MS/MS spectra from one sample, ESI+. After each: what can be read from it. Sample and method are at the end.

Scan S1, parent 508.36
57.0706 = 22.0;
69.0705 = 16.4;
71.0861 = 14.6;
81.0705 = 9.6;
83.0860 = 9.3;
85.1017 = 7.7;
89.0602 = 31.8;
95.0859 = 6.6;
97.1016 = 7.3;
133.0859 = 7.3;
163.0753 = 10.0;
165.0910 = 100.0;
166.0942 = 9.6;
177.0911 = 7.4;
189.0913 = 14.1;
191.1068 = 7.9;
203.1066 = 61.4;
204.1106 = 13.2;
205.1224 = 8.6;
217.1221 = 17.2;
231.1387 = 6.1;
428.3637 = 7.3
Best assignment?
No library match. Formula: undetermined. Fragments with one fitting formula: 97.1016 C7H13+, 95.0859 C7H11+, 89.0602 C4H9O2+, 85.1017 C6H13+, 83.0860 C6H11+, 81.0705 C6H9+, 71.0861 C5H11+. Elutes at 536 s.

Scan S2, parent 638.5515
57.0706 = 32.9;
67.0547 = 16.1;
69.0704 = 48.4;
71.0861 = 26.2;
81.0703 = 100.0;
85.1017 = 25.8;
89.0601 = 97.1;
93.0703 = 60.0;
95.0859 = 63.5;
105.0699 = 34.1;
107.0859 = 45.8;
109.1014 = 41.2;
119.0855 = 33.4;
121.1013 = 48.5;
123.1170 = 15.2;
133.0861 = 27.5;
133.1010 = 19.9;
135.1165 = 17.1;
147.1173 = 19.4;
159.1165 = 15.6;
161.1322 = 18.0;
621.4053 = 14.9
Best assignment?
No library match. Formula: undetermined. Fragments with one fitting formula: 147.1173 C11H15+, 123.1170 C9H15+, 119.0855 C9H11+, 109.1014 C8H13+, 107.0859 C8H11+, 105.0699 C8H9+, 95.0859 C7H11+, 93.0703 C7H9+, 89.0601 C4H9O2+, 85.1017 C6H13+, 81.0703 C6H9+, 71.0861 C5H11+, 69.0704 C5H9+, 67.0547 C5H7+. Elutes at 538 s.

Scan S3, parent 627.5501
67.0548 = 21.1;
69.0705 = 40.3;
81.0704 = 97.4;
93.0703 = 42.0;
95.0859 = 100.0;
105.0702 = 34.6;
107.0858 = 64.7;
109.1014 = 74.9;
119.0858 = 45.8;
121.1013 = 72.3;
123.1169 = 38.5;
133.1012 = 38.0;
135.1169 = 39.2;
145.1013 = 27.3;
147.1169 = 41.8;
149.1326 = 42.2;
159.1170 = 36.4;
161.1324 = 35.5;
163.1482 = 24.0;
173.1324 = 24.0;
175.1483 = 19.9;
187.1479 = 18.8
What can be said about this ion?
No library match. Formula: undetermined. Fragments with one fitting formula: 173.1324 C13H17+, 163.1482 C12H19+, 161.1324 C12H17+, 159.1170 C12H15+, 149.1326 C11H17+, 147.1169 C11H15+, 145.1013 C11H13+, 123.1169 C9H15+, 119.0858 C9H11+, 109.1014 C8H13+, 107.0858 C8H11+, 105.0702 C8H9+, 95.0859 C7H11+, 93.0703 C7H9+, 81.0704 C6H9+, 67.0548 C5H7+. Elutes at 538 s.

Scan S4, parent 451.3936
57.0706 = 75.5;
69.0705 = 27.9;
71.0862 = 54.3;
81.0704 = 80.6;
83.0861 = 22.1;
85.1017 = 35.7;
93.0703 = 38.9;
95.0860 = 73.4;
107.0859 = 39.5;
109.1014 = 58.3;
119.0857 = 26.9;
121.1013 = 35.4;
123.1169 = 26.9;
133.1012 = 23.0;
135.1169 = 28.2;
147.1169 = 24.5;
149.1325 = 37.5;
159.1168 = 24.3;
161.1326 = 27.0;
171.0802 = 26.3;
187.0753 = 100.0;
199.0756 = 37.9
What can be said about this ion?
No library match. Formula: undetermined. Fragments with one fitting formula: 161.1326 C12H17+, 159.1168 C12H15+, 149.1325 C11H17+, 147.1169 C11H15+, 123.1169 C9H15+, 119.0857 C9H11+, 109.1014 C8H13+, 107.0859 C8H11+, 95.0860 C7H11+, 93.0703 C7H9+, 85.1017 C6H13+, 83.0861 C6H11+, 81.0704 C6H9+, 69.0705 C5H9+. Elutes at 539 s.

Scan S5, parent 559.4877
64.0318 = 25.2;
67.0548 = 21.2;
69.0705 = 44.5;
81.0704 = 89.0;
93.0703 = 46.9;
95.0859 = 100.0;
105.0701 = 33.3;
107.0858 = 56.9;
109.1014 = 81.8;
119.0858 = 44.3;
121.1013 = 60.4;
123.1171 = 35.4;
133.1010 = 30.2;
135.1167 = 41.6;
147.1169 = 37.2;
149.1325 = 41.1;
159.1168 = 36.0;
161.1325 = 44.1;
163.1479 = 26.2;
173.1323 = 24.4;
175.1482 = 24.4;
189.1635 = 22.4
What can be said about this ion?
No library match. Formula: undetermined. Fragments with one fitting formula: 173.1323 C13H17+, 163.1479 C12H19+, 161.1325 C12H17+, 159.1168 C12H15+, 149.1325 C11H17+, 147.1169 C11H15+, 123.1171 C9H15+, 119.0858 C9H11+, 109.1014 C8H13+, 107.0858 C8H11+, 105.0701 C8H9+, 95.0859 C7H11+, 93.0703 C7H9+, 81.0704 C6H9+, 67.0548 C5H7+. Elutes at 539 s.

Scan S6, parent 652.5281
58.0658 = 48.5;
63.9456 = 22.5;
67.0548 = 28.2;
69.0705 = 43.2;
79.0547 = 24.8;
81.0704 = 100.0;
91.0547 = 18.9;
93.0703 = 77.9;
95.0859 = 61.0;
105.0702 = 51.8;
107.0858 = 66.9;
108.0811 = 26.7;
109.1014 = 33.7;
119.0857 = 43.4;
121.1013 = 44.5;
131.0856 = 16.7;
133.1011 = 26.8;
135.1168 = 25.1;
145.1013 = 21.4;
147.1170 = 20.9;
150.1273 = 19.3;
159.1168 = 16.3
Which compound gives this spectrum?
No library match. Formula: undetermined. Fragments with one fitting formula: 159.1168 C12H15+, 147.1170 C11H15+, 145.1013 C11H13+, 131.0856 C10H11+, 119.0857 C9H11+, 109.1014 C8H13+, 108.0811 C7H10N+, 107.0858 C8H11+, 105.0702 C8H9+, 95.0859 C7H11+, 93.0703 C7H9+, 91.0547 C7H7+, 81.0704 C6H9+, 79.0547 C6H7+, 69.0705 C5H9+, 67.0548 C5H7+. Elutes at 539 s.

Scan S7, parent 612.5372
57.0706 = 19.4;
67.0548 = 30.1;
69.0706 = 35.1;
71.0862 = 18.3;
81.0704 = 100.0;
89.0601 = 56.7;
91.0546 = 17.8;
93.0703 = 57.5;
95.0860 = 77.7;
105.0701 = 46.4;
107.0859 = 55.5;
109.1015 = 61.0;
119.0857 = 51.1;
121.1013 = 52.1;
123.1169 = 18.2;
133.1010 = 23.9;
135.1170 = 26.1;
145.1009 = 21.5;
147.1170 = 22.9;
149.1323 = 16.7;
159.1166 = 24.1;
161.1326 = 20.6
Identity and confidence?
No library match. Formula: undetermined. Fragments with one fitting formula: 161.1326 C12H17+, 159.1166 C12H15+, 149.1323 C11H17+, 147.1170 C11H15+, 123.1169 C9H15+, 119.0857 C9H11+, 109.1015 C8H13+, 107.0859 C8H11+, 105.0701 C8H9+, 95.0860 C7H11+, 93.0703 C7H9+, 91.0546 C7H7+, 89.0601 C4H9O2+, 81.0704 C6H9+, 67.0548 C5H7+. Elutes at 540 s.

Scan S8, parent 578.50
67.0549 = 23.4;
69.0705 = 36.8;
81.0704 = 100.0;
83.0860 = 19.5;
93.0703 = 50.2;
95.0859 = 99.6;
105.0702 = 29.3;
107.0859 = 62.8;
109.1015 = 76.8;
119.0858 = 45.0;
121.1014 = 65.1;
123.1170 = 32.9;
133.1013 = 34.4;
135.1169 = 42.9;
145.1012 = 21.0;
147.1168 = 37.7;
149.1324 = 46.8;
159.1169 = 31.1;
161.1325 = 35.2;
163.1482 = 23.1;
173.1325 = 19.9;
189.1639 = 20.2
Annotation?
Best ion formula, uncertain: C40H65O2+. What was isolated is the M+1 isotope of that ion. Estimated probability 0.68. Elutes at 540 s.

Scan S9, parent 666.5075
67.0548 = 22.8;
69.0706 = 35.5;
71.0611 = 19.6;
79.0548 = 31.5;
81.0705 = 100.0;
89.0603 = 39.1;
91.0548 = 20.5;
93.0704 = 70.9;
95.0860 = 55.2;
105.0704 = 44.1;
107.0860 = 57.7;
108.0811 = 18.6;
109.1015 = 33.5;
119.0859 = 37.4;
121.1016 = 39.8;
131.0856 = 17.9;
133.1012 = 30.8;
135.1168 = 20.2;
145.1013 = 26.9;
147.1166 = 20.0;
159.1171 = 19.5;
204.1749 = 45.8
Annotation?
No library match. Formula: undetermined. Fragments with one fitting formula: 159.1171 C12H15+, 147.1166 C11H15+, 145.1013 C11H13+, 131.0856 C10H11+, 119.0859 C9H11+, 109.1015 C8H13+, 108.0811 C7H10N+, 107.0860 C8H11+, 105.0704 C8H9+, 95.0860 C7H11+, 93.0704 C7H9+, 91.0548 C7H7+, 89.0603 C4H9O2+, 81.0705 C6H9+, 79.0548 C6H7+, 67.0548 C5H7+. Elutes at 541 s.

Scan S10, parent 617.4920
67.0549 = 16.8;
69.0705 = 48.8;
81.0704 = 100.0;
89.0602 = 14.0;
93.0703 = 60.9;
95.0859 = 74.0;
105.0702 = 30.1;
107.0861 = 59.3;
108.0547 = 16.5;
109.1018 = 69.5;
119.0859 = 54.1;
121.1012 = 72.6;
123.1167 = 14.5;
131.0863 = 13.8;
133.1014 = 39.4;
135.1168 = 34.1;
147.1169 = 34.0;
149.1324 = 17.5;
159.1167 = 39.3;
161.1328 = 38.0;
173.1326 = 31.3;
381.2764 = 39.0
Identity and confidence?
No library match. Formula: undetermined. Fragments with one fitting formula: 173.1326 C13H17+, 161.1328 C12H17+, 159.1167 C12H15+, 149.1324 C11H17+, 147.1169 C11H15+, 123.1167 C9H15+, 119.0859 C9H11+, 109.1018 C8H13+, 107.0861 C8H11+, 105.0702 C8H9+, 95.0859 C7H11+, 93.0703 C7H9+, 89.0602 C4H9O2+, 81.0704 C6H9+, 69.0705 C5H9+. Elutes at 541 s.

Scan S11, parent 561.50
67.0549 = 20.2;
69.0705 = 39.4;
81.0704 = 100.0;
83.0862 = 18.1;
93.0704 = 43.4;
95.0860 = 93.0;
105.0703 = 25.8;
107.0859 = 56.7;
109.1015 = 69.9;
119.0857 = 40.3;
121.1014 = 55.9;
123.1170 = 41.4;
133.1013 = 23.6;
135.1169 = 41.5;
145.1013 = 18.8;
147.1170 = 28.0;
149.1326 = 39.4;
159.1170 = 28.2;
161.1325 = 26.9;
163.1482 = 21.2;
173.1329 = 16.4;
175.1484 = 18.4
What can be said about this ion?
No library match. Formula: undetermined. Fragments with one fitting formula: 173.1329 C13H17+, 163.1482 C12H19+, 161.1325 C12H17+, 159.1170 C12H15+, 149.1326 C11H17+, 147.1170 C11H15+, 145.1013 C11H13+, 123.1170 C9H15+, 119.0857 C9H11+, 109.1015 C8H13+, 107.0859 C8H11+, 105.0703 C8H9+, 95.0860 C7H11+, 93.0704 C7H9+, 81.0704 C6H9+. Elutes at 541 s.

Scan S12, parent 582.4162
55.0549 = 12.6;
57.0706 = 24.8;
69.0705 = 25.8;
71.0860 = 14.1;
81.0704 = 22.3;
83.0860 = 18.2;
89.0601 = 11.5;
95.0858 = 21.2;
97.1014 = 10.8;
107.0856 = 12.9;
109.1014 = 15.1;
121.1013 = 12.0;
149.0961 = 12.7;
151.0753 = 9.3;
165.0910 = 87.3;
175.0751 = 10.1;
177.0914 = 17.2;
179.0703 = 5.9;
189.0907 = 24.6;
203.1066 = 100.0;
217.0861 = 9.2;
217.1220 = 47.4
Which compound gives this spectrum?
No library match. Formula: undetermined. Fragments with one fitting formula: 149.0961 C10H13O+, 109.1014 C8H13+, 107.0856 C8H11+, 97.1014 C7H13+, 95.0858 C7H11+, 89.0601 C4H9O2+, 83.0860 C6H11+, 81.0704 C6H9+, 71.0860 C5H11+. Elutes at 542 s.

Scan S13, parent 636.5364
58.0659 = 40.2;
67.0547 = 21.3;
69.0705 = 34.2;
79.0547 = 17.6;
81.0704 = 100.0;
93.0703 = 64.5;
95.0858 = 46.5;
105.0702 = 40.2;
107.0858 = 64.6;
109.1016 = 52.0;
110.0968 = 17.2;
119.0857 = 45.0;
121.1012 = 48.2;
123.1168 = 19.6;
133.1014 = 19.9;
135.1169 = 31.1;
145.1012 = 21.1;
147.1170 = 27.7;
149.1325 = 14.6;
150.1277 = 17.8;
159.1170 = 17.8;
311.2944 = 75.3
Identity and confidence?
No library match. Formula: undetermined. Fragments with one fitting formula: 159.1170 C12H15+, 150.1277 C10H16N+, 149.1325 C11H17+, 147.1170 C11H15+, 145.1012 C11H13+, 123.1168 C9H15+, 119.0857 C9H11+, 110.0968 C7H12N+, 109.1016 C8H13+, 107.0858 C8H11+, 105.0702 C8H9+, 95.0858 C7H11+, 93.0703 C7H9+, 81.0704 C6H9+, 79.0547 C6H7+, 67.0547 C5H7+. Elutes at 544 s.

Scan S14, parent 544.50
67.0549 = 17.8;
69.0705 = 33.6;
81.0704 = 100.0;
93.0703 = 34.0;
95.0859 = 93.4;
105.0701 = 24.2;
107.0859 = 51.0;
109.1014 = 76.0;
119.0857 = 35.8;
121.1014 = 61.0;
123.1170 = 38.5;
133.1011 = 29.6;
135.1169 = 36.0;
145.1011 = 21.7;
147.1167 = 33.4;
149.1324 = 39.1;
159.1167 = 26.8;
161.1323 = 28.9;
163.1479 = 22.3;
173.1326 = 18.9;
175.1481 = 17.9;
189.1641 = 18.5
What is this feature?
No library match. Formula: undetermined. Fragments with one fitting formula: 173.1326 C13H17+, 163.1479 C12H19+, 161.1323 C12H17+, 159.1167 C12H15+, 149.1324 C11H17+, 147.1167 C11H15+, 145.1011 C11H13+, 123.1170 C9H15+, 119.0857 C9H11+, 109.1014 C8H13+, 107.0859 C8H11+, 105.0701 C8H9+, 95.0859 C7H11+, 93.0703 C7H9+, 81.0704 C6H9+, 67.0549 C5H7+. Elutes at 546 s.

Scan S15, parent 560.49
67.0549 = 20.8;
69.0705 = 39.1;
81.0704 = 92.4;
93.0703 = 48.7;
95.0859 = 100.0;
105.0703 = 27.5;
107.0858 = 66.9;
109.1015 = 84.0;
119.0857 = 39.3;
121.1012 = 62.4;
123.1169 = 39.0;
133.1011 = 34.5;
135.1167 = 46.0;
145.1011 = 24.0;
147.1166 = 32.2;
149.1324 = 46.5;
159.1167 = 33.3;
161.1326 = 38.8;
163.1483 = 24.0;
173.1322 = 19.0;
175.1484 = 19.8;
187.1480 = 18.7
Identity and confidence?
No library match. Formula: undetermined. Fragments with one fitting formula: 163.1483 C12H19+, 161.1326 C12H17+, 159.1167 C12H15+, 149.1324 C11H17+, 147.1166 C11H15+, 145.1011 C11H13+, 123.1169 C9H15+, 119.0857 C9H11+, 109.1015 C8H13+, 107.0858 C8H11+, 105.0703 C8H9+, 95.0859 C7H11+, 93.0703 C7H9+, 81.0704 C6H9+, 69.0705 C5H9+, 67.0549 C5H7+. Elutes at 553 s.

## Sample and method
Source: Euphorbiaceae
Acquired on: Q-Exactive Plus
Preparation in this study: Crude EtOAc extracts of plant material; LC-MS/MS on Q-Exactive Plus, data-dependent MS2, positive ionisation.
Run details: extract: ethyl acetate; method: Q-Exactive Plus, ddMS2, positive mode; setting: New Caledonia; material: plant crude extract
Data set: New Caledonian Euphorbiaceae part2
Accession: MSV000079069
